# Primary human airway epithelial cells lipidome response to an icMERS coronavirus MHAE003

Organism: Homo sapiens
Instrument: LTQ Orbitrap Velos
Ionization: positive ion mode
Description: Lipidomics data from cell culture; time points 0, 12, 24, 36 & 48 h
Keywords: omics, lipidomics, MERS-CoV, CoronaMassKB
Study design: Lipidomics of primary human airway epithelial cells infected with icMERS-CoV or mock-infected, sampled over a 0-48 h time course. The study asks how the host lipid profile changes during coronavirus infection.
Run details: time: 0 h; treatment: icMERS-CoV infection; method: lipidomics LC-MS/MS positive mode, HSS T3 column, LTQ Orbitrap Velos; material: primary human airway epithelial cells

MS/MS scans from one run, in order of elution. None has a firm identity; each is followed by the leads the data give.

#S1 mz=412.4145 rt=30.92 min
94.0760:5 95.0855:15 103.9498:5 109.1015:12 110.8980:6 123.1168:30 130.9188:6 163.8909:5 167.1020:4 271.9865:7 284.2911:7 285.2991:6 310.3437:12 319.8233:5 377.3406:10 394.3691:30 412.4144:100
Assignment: Ion formula probably C26H54NO2+.

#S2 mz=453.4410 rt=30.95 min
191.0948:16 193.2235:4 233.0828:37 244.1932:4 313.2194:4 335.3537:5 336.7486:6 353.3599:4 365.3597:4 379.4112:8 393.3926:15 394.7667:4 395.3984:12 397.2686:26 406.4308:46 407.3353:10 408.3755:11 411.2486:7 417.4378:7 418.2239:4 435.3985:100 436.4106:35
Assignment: Ion formula probably C28H57N2O2+. This ion alone may not settle the call.

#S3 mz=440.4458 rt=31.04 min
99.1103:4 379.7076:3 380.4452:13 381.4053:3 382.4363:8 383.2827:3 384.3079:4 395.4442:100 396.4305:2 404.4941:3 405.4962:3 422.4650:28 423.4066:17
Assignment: Ion formula probably C28H58NO2+. Some main peaks are unassigned, so the spectrum may be mixed.

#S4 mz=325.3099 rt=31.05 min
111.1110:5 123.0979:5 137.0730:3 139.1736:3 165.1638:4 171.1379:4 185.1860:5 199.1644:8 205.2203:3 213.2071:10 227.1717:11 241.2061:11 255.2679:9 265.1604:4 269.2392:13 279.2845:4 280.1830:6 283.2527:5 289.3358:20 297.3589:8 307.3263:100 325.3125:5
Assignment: Ion formula probably C21H41O2+. A better scan would help confirm this. Some main peaks are unassigned, so the spectrum may be mixed.

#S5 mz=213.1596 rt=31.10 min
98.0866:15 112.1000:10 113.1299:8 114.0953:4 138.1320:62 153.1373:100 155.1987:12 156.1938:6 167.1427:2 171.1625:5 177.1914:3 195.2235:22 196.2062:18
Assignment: Likely formula C11H20N2O2 ([M+H]+, ion C11H21N2O2+). Some main peaks are unassigned, so the spectrum may be mixed.

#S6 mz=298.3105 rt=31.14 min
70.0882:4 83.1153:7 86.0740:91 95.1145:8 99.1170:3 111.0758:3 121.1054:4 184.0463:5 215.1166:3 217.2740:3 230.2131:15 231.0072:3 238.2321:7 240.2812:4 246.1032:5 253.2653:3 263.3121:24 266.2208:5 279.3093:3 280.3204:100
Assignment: Ion formula probably C19H40NO+. Some main peaks are unassigned, so the spectrum may be mixed.

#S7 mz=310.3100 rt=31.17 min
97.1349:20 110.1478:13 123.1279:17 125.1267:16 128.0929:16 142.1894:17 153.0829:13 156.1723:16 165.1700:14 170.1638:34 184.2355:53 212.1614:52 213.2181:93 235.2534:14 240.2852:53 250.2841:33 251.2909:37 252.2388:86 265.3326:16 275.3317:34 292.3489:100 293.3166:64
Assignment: Ion formula probably C20H40NO+. Some main peaks are unassigned, so the spectrum may be mixed.

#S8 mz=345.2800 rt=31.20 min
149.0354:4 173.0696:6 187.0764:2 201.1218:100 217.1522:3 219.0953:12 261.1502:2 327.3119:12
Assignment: The ion is C23H37O2+. A better scan would help confirm this. Some main peaks are unassigned, so the spectrum may be mixed.

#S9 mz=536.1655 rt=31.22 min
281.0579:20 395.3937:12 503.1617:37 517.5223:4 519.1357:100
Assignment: Likely siloxane background ion. A better scan would help confirm this.

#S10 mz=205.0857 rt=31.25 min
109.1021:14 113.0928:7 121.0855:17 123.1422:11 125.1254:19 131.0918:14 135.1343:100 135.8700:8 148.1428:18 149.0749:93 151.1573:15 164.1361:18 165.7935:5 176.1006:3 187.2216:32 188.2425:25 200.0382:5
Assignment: Fragments with one fitting formula: 109.1021 C8H13+. No formula scored well. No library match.

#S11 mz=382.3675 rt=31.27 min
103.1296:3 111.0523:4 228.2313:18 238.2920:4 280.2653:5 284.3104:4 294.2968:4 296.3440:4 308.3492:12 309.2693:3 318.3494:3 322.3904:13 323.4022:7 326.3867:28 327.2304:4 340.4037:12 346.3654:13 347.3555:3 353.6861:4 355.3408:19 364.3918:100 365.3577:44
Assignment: Ion formula probably C24H48NO2+. Some main peaks are unassigned, so the spectrum may be mixed.

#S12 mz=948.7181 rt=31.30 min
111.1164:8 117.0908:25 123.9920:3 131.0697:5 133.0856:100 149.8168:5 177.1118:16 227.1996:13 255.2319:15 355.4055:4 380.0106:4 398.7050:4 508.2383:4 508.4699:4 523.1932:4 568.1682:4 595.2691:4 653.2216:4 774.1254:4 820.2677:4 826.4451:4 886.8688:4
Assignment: Tentatively CCCCCCCCCCCCCCCCCCOCCOCCOCCOCCOCCOCCOCCOCCOCCOCCOCCOCCOCCOCCOCCO or a related isomer (C48H98O16, [M+NH4]+).
Chance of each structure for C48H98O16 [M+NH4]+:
CCCCCCCCCCCCCCCCCCOCCOCCOCCOCCOCCOCCOCCOCCOCCOCCOCCOCCOCCOCCOCCO (56%)
not listed (44%)
Fragment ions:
111.1164 C8H15+
117.0908 C6H13O2+
131.0697 C6H11O3+
133.0856 C6H13O3+
177.1118 C8H17O4+
227.1996 C14H27O2+
255.2319 C16H31O2+

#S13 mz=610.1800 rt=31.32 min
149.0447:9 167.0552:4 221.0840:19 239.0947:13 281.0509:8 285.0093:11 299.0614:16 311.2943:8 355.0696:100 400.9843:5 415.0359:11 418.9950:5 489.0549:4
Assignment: Likely siloxane background ion. A better scan would help confirm this.

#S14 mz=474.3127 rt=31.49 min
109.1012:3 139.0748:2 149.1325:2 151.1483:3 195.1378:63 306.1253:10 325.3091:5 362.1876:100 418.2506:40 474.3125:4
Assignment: Neutral losses: C4H8 to 418.2506. Ranked ion formulas (unconfirmed): C28H45NO3P+ 0.16. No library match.

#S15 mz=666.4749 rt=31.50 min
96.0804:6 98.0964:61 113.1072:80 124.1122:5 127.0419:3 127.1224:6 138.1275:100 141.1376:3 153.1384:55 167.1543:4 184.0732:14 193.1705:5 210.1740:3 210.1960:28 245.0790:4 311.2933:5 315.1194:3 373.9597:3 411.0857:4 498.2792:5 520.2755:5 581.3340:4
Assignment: Fragments with one fitting formula: 153.1384 C9H17N2+, 138.1275 C9H16N+, 127.1224 C7H15N2+, 113.1072 C6H13N2+, 98.0964 C6H12N+, 96.0804 C6H10N+. No formula scored well. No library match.

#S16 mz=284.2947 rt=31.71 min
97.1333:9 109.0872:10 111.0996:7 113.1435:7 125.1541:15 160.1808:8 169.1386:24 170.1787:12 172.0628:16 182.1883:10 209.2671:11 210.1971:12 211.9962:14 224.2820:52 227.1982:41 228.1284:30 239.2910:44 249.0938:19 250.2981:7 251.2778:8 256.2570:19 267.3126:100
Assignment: Ion formula probably C18H38NO+.

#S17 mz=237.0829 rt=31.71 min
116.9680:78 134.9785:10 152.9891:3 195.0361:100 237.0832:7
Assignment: Likely calcium adduct ion: CaC8H21O3S+.

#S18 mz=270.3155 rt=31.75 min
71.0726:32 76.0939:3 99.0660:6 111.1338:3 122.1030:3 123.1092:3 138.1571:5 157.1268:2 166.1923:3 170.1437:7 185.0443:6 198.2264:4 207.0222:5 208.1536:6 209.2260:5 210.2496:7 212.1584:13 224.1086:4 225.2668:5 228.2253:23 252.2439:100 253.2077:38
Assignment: Ion formula probably C18H40N+. Some main peaks are unassigned, so the spectrum may be mixed.

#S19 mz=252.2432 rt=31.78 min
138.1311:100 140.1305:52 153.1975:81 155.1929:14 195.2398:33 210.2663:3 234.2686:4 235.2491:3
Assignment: The ion is C15H30N3+. A better scan would help confirm this. Some main peaks are unassigned, so the spectrum may be mixed.

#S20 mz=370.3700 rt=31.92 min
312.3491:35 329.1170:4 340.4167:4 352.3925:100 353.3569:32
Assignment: The ion is C23H48NO2+. A better scan would help confirm this. Some main peaks are unassigned, so the spectrum may be mixed.

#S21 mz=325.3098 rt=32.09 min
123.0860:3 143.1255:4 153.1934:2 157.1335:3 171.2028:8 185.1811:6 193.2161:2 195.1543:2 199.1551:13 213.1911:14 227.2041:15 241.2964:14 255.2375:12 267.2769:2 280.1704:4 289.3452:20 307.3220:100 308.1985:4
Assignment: The ion is C21H41O2+. A better scan would help confirm this. Some main peaks are unassigned, so the spectrum may be mixed.

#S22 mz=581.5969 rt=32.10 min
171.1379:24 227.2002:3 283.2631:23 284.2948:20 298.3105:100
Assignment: Ranked ion formulas (unconfirmed): C37H77N2O2+ 0.72. Top candidate: [M+H]+ of C37H76N2O2. Assuming C37H77N2O2+: peaks explained: 298.3105 C19H40NO+, 284.2948 C18H38NO+, 283.2631 C18H35O2+, 171.1379 C10H19O2+. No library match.
